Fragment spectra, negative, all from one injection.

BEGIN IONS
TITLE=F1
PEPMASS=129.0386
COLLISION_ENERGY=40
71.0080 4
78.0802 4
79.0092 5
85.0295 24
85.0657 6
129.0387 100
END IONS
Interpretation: No confident formula. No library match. The spectrum may be mixed. tR 11.5 min.

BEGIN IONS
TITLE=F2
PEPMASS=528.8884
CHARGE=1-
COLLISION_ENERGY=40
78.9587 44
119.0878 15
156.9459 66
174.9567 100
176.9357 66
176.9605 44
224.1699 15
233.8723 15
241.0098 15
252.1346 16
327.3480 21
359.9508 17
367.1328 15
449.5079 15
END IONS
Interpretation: Likely inorganic or metal-containing ion. A better scan would help confirm this. tR 11.6 min.

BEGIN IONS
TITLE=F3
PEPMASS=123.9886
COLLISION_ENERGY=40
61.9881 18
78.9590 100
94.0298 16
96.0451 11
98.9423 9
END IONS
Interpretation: No confident formula. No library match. The spectrum may be mixed. tR 11.6 min.

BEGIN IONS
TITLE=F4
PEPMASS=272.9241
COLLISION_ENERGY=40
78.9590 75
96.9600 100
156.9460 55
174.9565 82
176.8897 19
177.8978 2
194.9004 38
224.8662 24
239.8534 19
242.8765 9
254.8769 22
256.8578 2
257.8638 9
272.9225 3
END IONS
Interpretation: Likely inorganic or metal-containing ion. tR 11.6 min.

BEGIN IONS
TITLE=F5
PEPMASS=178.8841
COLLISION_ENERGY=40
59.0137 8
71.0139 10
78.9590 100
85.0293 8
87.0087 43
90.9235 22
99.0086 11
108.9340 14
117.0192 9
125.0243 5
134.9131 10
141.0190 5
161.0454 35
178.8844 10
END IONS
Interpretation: No confident formula. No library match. The spectrum may be mixed. tR 11.7 min.

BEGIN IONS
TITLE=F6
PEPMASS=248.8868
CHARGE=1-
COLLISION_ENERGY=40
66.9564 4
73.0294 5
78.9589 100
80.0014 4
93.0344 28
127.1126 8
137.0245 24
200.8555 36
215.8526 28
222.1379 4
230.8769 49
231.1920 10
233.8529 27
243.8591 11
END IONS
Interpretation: Likely inorganic or metal-containing ion. tR 11.7 min.

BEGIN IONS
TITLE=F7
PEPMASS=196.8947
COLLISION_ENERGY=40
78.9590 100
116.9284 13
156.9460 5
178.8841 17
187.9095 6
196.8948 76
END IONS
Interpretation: Likely inorganic or metal-containing ion. The spectrum may be mixed. tR 11.7 min.

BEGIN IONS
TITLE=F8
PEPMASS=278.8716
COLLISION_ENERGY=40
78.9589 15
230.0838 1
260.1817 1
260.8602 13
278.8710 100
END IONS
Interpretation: Likely inorganic or metal-containing ion. tR 11.8 min.

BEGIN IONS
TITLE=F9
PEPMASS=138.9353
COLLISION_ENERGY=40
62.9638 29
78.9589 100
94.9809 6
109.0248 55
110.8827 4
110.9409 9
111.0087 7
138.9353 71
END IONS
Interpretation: Likely inorganic or metal-containing ion. A better scan would help confirm this. The spectrum may be mixed. tR 11.8 min.

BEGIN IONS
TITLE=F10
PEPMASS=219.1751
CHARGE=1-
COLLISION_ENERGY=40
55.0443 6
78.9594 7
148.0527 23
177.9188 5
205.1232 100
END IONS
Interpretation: Tentative composition C15H23O-. Some main peaks are unassigned, so the spectrum may be mixed. tR 11.8 min.

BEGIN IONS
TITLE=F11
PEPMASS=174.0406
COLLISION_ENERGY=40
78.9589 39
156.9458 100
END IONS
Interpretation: Tentative composition C6H8NO5-. Some main peaks are unassigned, so the spectrum may be mixed. The spectrum may be mixed. tR 11.8 min.

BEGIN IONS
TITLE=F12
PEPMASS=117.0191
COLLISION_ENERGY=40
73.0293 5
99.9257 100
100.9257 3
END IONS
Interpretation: Composition C4H5O4-; not identified further. The spectrum may be mixed. tR 11.8 min.

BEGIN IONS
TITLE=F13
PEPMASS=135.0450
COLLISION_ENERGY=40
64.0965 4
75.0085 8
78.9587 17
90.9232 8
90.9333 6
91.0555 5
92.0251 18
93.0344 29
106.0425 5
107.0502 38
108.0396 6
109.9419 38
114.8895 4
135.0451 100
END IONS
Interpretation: Ion C8H7O2-, likely [M-H]- of C8H8O2; structure open. tR 11.8 min.

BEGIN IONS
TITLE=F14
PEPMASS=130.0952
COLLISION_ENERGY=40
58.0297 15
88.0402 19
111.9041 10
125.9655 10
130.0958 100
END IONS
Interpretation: Tentative composition C7H13O2-. The selected precursor is its M+1 isotope peak. tR 11.9 min.

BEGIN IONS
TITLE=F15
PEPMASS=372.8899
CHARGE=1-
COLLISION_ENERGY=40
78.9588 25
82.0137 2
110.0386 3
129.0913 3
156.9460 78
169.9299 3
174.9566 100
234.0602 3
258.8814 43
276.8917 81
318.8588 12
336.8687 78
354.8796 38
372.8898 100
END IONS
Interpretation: Likely inorganic or metal-containing ion. tR 11.9 min.

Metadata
Mass spectrometer: Thermo Q Exactive HF-X Orbitrap
Run type: pooled QC
Method: data-dependent MS/MS, negative mode
Sample metadata: chromatography: HILIC; SeQuant ZIC- pHILIC (150 x 2.1mm,5um); material: Brain
Project: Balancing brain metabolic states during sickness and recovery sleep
